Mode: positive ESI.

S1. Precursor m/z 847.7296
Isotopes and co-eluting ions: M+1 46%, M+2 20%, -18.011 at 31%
TOP [> 70 %]: 184.073 [C5H15NO4P+]
MID [10–30 %]: 847.726 [C48H100N2O7P+ precursor], 86.096 [C5H12N+]
LOW [≤ 10 %]: 125.000 [C2H6O4P+]
Interpretation: Best ion formula, uncertain: C48H100N2O7P+. A better scan would help confirm this. RT 9.4 min. CE 32.

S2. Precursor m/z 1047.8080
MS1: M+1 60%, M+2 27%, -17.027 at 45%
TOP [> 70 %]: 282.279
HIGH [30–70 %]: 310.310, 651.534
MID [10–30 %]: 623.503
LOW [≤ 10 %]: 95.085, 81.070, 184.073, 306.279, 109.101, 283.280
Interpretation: By mass alone: 109.101 C8H13+, 95.085 C7H11+, 81.070 C6H9+. No formula scored well. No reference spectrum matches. RT 9.4 min. CE 32.

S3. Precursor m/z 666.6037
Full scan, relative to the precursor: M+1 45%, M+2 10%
TOP [> 70 %]: 632.570 [C41H76O4+•]
HIGH [30–70 %]: 339.289 [C21H39O3+], 340.293, 368.323, 367.320 [C23H43O3+]
MID [10–30 %]: 370.340, 95.085 [C7H11+], 338.277, 81.070 [C6H9+], 369.336 [C23H45O3+]
Interpretation: Best ion formula, uncertain: C41H80NO5+. RT 9.4 min. CE 32.

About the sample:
Source: Mus musculus
Instrument: Thermo Q Exactive HF hybrid Orbitrap
This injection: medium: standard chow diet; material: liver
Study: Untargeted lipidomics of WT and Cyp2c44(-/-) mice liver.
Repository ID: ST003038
